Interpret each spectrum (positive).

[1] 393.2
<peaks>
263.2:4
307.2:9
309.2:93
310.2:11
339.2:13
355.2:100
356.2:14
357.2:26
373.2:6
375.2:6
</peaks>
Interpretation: Ion formula probably C17H33N2O8+. This scan alone may not settle the call. RT 0.8 min.

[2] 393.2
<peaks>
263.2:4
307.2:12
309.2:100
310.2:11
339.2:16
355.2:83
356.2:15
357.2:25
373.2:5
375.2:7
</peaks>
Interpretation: Likely formula C17H32N2O8 ([M+H]+, ion C17H33N2O8+). This scan alone may not settle the call. RT 0.9 min.

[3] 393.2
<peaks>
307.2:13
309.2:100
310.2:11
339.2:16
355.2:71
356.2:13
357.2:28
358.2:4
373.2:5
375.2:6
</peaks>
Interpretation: Likely formula C17H32N2O8 ([M+H]+, ion C17H33N2O8+). This scan alone may not settle the call. RT 0.9 min.

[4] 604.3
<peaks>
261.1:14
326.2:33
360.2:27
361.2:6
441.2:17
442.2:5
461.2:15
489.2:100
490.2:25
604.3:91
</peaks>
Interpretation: [M+H]+ of C29H41N5O9; a weak lead is beta-casochemotide-1, CC(C)C(NC(=O)C1CCCN1C(=O)C(N)Cc1ccc(O)cc1)C(=O)NC(CCC(=O)O)C(=O)N1CCCC1C(=O)O or something close to it. RT 1.9 min.
Chance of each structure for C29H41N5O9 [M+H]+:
beta-casochemotide-1, CC(C)C(NC(=O)C1CCCN1C(=O)C(N)Cc1ccc(O)cc1)C(=O)NC(CCC(=O)O)C(=O)N1CCCC1C(=O)O: 0.40
none of these: 0.60

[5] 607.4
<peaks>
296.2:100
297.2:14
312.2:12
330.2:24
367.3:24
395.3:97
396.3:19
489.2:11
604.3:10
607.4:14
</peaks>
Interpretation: [M+H]+ of C30H50N6O7; a weak lead is CC(C)C(NC(=O)C1CCCN1)C(=O)NC(C(=O)NC(C(=O)N1CCCC1C(=O)N1CCCC1C(=O)O)C(C)C)C(C)C or something close to it. RT 2.1 min.
Chance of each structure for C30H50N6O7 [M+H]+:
CC(C)C(NC(=O)C1CCCN1)C(=O)NC(C(=O)NC(C(=O)N1CCCC1C(=O)N1CCCC1C(=O)O)C(C)C)C(C)C: 0.10
none of these: 0.90

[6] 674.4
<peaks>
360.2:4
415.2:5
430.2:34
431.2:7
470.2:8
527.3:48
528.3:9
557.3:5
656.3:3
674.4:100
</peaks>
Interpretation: Likely formula C32H47N7O9 ([M+H]+, ion C32H48N7O9+). RT 2.1 min.
Chance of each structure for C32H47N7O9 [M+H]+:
CC(C)C(NC(=O)C(CO)NC(=O)C(CCC(N)=O)NC(=O)C1CCCN1C(=O)C1CCCN1C(=O)C(N)Cc1ccccc1)C(=O)O: 0.42
none of these: 0.58

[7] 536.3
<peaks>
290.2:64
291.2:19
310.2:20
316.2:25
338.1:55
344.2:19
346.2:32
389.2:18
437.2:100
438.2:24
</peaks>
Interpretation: Likely formula C29H37N5O5 ([M+H]+, ion C29H38N5O5+). RT 5.6 min.

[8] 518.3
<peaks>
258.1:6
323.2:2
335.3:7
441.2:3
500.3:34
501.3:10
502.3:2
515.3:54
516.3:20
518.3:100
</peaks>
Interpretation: Ion formula probably C26H49NO7P+. Another ion of the same compound would help confirm this. RT 6.1 min.

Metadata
Organism: Fungus (unidentified, possibly Aspergillus)
Setting: brine lake
Keywords: Aspergillus
